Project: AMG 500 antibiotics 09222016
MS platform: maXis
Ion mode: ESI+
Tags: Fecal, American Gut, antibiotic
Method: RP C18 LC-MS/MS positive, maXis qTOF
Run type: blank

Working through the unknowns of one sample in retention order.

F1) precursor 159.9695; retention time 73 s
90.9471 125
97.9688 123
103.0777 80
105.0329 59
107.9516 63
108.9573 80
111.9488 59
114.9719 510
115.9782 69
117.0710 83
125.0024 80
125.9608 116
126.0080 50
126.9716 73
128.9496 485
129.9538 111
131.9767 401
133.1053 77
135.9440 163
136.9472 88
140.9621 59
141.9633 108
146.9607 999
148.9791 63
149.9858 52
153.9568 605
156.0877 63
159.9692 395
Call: Likely inorganic or metal-containing ion. (p = 0.80)

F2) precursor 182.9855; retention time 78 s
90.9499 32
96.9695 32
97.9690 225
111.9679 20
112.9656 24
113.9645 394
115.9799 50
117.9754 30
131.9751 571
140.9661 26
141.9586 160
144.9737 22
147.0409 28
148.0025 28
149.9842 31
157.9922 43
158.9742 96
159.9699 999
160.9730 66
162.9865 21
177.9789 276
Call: Likely inorganic or metal-containing ion. (p = 0.80)

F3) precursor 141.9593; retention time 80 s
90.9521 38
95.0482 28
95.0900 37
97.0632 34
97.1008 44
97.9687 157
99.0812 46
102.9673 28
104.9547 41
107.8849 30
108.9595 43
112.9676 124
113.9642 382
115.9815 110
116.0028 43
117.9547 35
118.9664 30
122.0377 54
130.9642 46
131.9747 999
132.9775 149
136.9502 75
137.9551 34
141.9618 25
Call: Likely inorganic or metal-containing ion. (p = 0.80)

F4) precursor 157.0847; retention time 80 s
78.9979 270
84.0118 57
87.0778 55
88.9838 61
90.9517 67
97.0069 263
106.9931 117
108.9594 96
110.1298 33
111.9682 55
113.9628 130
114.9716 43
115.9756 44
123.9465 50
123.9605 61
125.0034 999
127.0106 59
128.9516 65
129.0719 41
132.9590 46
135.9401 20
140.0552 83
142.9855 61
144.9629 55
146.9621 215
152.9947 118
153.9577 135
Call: Best ion formula, uncertain: C6H14NaO3+. The call may need more than this one scan. Much of the strong signal is not assigned to this ion.

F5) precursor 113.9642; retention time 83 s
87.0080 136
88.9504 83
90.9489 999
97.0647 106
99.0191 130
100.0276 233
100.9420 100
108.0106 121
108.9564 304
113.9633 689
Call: Probably not a sample metabolite as such: iron adduct ion, FeC2H4NO+. A better scan would help confirm this. (p = 0.94)

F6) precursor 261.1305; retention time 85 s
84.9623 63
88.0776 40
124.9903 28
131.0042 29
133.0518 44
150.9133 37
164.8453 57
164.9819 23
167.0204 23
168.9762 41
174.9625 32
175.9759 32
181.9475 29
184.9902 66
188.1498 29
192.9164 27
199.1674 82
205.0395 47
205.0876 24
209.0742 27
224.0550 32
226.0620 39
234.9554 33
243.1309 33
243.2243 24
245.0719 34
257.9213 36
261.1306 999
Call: Best ion formula, uncertain: C10H22NaO6+. This ion alone may not settle the call.

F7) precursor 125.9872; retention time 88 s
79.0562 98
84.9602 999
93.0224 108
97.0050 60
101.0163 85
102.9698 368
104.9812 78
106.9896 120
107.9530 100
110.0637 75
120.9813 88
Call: Probably not a sample metabolite as such: calcium adduct ion, CaC3H4NO2+. (p = 0.63)

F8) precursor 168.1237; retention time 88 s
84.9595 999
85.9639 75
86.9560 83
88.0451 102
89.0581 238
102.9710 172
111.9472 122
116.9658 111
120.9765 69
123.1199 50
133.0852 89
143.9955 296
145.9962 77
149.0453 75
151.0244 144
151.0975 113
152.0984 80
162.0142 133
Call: Likely formula C6H14O4 ([M+NH4]+, ion C6H18NO4+). Much of the strong signal is not assigned to this ion.
